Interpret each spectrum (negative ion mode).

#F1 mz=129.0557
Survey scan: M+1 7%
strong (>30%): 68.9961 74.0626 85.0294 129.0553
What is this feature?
Likely formula C6H10O3 ([M-H]-, ion C6H9O3-). Observed at 1.6 min. CE 57.

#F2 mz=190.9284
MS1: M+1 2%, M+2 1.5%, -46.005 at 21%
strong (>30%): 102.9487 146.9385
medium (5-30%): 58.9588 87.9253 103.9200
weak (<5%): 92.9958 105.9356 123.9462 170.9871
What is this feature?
Likely inorganic or metal-containing ion. (p = 0.80). Observed at 1.6 min. CE 57.

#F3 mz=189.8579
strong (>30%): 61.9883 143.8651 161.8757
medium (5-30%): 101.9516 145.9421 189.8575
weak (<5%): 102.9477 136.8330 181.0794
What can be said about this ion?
Likely inorganic or metal-containing ion. This scan alone may not settle the call. (p = 0.78). Observed at 1.6 min. CE 57.

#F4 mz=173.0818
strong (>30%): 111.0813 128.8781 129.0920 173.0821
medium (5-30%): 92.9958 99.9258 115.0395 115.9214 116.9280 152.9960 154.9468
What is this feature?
Likely formula C8H14O4 ([M-H]-, ion C8H13O4-). Much of the strong signal is not assigned to this ion. The spectrum may be mixed. Observed at 1.6 min. CE 57.

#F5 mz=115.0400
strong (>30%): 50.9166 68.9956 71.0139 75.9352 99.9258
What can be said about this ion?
Likely formula C5H8O3 ([M-H]-, ion C5H7O3-). Much of the strong signal is not assigned to this ion. Observed at 1.6 min. CE 57.

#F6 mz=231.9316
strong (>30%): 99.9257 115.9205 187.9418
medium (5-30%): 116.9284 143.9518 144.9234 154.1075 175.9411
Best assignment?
Likely inorganic or metal-containing ion. (p = 0.80). Observed at 1.6 min. CE 57.

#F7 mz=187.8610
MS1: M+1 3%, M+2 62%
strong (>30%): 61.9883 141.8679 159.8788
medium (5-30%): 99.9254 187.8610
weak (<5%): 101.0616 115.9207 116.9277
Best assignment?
Likely inorganic or metal-containing ion. (p = 0.80). Observed at 1.6 min. CE 57.

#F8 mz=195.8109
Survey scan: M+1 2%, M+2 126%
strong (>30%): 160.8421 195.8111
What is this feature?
Likely inorganic or metal-containing ion. (p = 0.80). Observed at 1.7 min. CE 57.

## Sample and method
Source: Homo sapiens
Acquired on: Thermo Q Exactive HF hybrid Orbitrap
Study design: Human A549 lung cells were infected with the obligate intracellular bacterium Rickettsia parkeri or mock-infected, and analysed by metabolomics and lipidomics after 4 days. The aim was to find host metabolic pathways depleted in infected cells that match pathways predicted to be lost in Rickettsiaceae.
Treatment: mock infection (DMEM only)
Material: A549 cells
Time: 4 days
Strain: A549
This injection: genotype: Human
Project: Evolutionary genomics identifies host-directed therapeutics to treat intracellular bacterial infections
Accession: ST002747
